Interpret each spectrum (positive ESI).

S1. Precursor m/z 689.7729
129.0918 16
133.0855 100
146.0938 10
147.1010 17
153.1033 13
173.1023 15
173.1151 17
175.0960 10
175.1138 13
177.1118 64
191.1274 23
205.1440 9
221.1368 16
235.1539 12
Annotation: Fragments with one fitting formula: 147.1010 C7H15O3+, 133.0855 C6H13O3+. Possible markers: 133.0855 (polyethylene glycol unit). No formula scored well. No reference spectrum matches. RT 6.9 min.

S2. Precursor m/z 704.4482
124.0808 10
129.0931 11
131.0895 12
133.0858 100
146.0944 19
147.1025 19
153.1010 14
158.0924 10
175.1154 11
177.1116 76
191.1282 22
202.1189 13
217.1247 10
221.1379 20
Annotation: Fragments with one fitting formula: 158.0924 C6H12N3O2+, 133.0858 C6H13O3+. Possible markers: 133.0858 (polyethylene glycol unit). No formula scored well. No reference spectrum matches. RT 6.9 min.

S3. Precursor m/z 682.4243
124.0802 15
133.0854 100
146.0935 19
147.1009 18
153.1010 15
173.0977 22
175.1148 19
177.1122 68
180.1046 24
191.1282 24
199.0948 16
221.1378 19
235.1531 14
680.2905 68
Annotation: Fragments with one fitting formula: 147.1009 C7H15O3+, 133.0854 C6H13O3+. Possible markers: 133.0854 (polyethylene glycol unit). No formula scored well. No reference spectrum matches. RT 6.9 min.

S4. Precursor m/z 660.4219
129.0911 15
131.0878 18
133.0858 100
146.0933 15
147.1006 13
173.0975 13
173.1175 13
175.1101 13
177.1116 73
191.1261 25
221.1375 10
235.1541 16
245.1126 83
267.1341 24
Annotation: Fragments with one fitting formula: 133.0858 C6H13O3+, 129.0911 C7H13O2+. Possible markers: 133.0858 (polyethylene glycol unit). No formula scored well. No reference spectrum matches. RT 6.9 min.

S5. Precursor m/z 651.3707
133.0858 19
147.0762 15 C5H11N2O3+
147.1010 4 C7H15O3+
177.1120 11
227.1023 5 C10H15N2O4+
229.1546 9 C11H21N2O3+
244.1290 100 C10H18N3O4+
245.1315 10
309.1808 20
310.1818 5
Annotation: Ion formula probably C31H51N6O9+. Another ion of the same compound would help confirm this. RT 6.9 min.

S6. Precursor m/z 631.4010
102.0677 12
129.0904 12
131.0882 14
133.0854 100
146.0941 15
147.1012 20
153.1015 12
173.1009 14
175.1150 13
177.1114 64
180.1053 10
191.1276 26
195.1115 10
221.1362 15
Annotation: Fragments with one fitting formula: 153.1015 C8H13N2O+, 147.1012 C7H15O3+, 133.0854 C6H13O3+, 129.0904 C7H13O2+. Possible markers: 133.0854 (polyethylene glycol unit). No formula scored well. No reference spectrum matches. RT 6.9 min.

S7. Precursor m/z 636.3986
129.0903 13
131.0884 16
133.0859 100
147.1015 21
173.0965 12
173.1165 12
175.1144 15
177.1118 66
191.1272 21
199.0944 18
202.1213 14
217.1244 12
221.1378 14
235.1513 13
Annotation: Fragments with one fitting formula: 173.1165 C9H17O3+, 147.1015 C7H15O3+, 133.0859 C6H13O3+, 129.0903 C7H13O2+. Possible markers: 133.0859 (polyethylene glycol unit). No formula scored well. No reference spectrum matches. RT 6.9 min.

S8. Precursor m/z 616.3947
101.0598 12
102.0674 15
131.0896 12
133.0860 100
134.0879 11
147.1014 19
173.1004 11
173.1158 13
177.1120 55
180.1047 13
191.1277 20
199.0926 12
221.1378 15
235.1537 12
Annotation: Fragments with one fitting formula: 147.1014 C7H15O3+, 133.0860 C6H13O3+, 101.0598 C5H9O2+. Possible markers: 133.0860 (polyethylene glycol unit). No formula scored well. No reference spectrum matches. RT 6.9 min.

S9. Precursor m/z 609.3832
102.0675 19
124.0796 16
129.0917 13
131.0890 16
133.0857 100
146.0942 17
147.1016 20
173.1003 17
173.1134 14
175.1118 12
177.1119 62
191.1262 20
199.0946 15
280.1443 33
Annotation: Fragments with one fitting formula: 147.1016 C7H15O3+, 133.0857 C6H13O3+. Possible markers: 133.0857 (polyethylene glycol unit). No formula scored well. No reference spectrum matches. RT 6.9 min.

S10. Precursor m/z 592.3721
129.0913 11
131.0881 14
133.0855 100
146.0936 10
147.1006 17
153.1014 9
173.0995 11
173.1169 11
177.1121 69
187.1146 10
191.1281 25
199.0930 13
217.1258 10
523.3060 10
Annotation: Fragments with one fitting formula: 173.1169 C9H17O3+, 153.1014 C8H13N2O+, 133.0855 C6H13O3+. Possible markers: 133.0855 (polyethylene glycol unit). No formula scored well. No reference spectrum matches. RT 6.9 min.

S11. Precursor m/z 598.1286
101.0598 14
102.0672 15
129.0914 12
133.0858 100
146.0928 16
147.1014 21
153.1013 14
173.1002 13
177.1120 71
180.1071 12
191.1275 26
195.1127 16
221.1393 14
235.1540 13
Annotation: Fragments with one fitting formula: 147.1014 C7H15O3+, 133.0858 C6H13O3+, 101.0598 C5H9O2+. Possible markers: 133.0858 (polyethylene glycol unit). No formula scored well. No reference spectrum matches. RT 6.9 min.

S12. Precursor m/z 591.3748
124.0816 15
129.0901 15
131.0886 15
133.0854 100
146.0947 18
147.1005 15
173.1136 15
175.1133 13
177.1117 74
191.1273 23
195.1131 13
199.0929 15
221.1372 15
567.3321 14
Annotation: Fragments with one fitting formula: 133.0854 C6H13O3+. Possible markers: 133.0854 (polyethylene glycol unit). No formula scored well. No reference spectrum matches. RT 7.0 min.

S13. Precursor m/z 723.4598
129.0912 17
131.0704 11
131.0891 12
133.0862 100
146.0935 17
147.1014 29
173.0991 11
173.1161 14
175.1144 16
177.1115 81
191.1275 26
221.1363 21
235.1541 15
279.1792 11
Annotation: Fragments with one fitting formula: 147.1014 C7H15O3+, 131.0704 C6H11O3+. No formula scored well. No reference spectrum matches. RT 7.0 min.

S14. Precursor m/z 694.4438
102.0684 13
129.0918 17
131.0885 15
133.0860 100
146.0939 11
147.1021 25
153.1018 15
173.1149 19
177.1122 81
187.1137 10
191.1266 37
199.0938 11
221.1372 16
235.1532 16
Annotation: Fragments with one fitting formula: 153.1018 C8H13N2O+, 133.0860 C6H13O3+. Possible markers: 133.0860 (polyethylene glycol unit). No formula scored well. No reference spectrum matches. RT 7.0 min.

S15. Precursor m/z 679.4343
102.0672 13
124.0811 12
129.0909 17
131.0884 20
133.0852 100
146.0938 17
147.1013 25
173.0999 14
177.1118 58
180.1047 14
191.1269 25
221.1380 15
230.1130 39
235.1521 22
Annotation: Fragments with one fitting formula: 147.1013 C7H15O3+, 133.0852 C6H13O3+, 129.0909 C7H13O2+. Possible markers: 133.0852 (polyethylene glycol unit). No formula scored well. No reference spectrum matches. RT 7.0 min.

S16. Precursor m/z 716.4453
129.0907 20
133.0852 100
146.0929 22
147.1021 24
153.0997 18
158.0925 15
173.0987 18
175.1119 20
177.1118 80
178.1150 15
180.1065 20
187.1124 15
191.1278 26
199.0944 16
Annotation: Fragments with one fitting formula: 133.0852 C6H13O3+, 129.0907 C7H13O2+. Possible markers: 133.0852 (polyethylene glycol unit). No formula scored well. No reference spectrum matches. RT 7.0 min.

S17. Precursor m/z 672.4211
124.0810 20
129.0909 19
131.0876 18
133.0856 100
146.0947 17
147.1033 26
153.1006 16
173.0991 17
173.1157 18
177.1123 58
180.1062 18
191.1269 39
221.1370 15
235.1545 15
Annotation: Fragments with one fitting formula: 133.0856 C6H13O3+, 129.0909 C7H13O2+. Possible markers: 133.0856 (polyethylene glycol unit). No formula scored well. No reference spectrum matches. RT 7.0 min.

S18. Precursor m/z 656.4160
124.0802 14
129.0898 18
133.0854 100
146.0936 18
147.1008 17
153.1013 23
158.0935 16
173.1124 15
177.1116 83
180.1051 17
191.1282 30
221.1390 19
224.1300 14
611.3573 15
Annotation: Losses from the precursor: C2H7N to 611.3573. Fragments with one fitting formula: 147.1008 C7H15O3+, 133.0854 C6H13O3+. Possible markers: 133.0854 (polyethylene glycol unit). No formula scored well. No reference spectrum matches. RT 7.0 min.

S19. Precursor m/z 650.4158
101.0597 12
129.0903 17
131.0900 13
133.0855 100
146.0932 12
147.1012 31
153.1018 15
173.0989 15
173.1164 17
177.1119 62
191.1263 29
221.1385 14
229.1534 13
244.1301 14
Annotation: Fragments with one fitting formula: 173.1164 C9H17O3+, 153.1018 C8H13N2O+, 147.1012 C7H15O3+, 133.0855 C6H13O3+, 129.0903 C7H13O2+, 101.0597 C5H9O2+. Possible markers: 133.0855 (polyethylene glycol unit). No formula scored well. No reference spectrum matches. RT 7.0 min.

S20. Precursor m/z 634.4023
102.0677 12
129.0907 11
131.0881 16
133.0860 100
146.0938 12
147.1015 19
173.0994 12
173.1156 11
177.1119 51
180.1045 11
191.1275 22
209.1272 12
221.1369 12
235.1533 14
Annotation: Fragments with one fitting formula: 147.1015 C7H15O3+, 133.0860 C6H13O3+, 129.0907 C7H13O2+. Possible markers: 133.0860 (polyethylene glycol unit). No formula scored well. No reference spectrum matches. RT 7.1 min.

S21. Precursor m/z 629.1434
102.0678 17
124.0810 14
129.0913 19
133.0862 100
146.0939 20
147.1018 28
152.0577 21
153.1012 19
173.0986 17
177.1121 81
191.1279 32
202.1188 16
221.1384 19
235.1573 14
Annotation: No formula scored well. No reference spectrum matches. RT 7.1 min.

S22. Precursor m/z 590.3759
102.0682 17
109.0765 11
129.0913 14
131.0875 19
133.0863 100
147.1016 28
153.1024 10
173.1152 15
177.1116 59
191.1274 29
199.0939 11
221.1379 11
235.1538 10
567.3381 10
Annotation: Fragments with one fitting formula: 147.1016 C7H15O3+. No formula scored well. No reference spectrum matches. RT 7.1 min.

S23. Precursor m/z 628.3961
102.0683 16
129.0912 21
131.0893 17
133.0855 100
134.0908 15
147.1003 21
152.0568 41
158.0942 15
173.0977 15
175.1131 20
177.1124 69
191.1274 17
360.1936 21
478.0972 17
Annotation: Fragments with one fitting formula: 133.0855 C6H13O3+. Possible markers: 133.0855 (polyethylene glycol unit). No formula scored well. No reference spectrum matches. RT 7.1 min.

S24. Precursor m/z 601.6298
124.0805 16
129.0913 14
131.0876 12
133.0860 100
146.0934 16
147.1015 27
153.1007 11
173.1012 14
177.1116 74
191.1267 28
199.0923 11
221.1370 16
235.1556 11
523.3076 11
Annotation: Fragments with one fitting formula: 147.1015 C7H15O3+, 133.0860 C6H13O3+. Possible markers: 133.0860 (polyethylene glycol unit). No formula scored well. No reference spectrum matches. RT 7.1 min.

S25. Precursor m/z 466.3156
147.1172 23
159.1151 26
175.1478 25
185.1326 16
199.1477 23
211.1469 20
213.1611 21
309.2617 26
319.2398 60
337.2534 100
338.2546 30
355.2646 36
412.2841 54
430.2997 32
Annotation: The ion is C26H44NO6+. RT 7.1 min.

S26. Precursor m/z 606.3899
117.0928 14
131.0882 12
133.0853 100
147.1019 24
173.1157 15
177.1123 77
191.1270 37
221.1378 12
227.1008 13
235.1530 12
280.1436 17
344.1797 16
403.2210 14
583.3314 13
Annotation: Fragments with one fitting formula: 133.0853 C6H13O3+. Possible markers: 133.0853 (polyethylene glycol unit). No formula scored well. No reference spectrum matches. RT 7.1 min.

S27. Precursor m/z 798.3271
133.0856 8 C6H13O3+
177.1116 7
362.1299 3 C12H20N5O8+
372.1559 5
441.1729 7
459.1852 60
460.1877 15
528.2114 5 C16H35N5NaO13+
556.2043 3 C29H31N3NaO7+
574.2109 14 C24H33N5NaO10+
711.2939 6 C32H44N6NaO11+ (C3H5NO2 lost)
712.3035 4
780.3177 4 C35H47N7NaO12+ (H2O lost)
798.3273 100 precursor
Annotation: Likely formula C35H49N7O13 ([M+Na]+, ion C35H49N7NaO13+). Another ion of the same compound would help confirm this. RT 7.1 min.

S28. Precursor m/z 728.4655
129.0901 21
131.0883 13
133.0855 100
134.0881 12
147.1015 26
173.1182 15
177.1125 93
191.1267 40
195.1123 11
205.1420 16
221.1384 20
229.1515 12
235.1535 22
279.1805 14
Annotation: Fragments with one fitting formula: 147.1015 C7H15O3+, 133.0855 C6H13O3+. Possible markers: 133.0855 (polyethylene glycol unit). No formula scored well. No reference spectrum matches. RT 7.1 min.

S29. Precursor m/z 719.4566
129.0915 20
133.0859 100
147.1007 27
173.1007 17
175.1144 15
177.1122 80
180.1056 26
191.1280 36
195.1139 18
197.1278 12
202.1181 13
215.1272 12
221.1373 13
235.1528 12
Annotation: Fragments with one fitting formula: 133.0859 C6H13O3+. Possible markers: 133.0859 (polyethylene glycol unit). No formula scored well. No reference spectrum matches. RT 7.1 min.

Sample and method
Organism or sample type: Staphylococcus aureus
Instrument: maXis
Study design: Monocultures and cocultures of the skin bacteria Cutibacterium acnes and Staphylococcus aureus were grown anaerobically in BHI medium with XAD16 resin. The study asks how coculture changes the secreted metabolite profile compared with monocultures and medium controls.
Run details: method: C18 reversed phase, maXis Q-TOF, ESI positive; setting: anaerobic; medium: BHI with XAD16; treatment: monoculture; strain: JE2; material: culture XAD16 extract; extract: methanol-water (4:1)
Title: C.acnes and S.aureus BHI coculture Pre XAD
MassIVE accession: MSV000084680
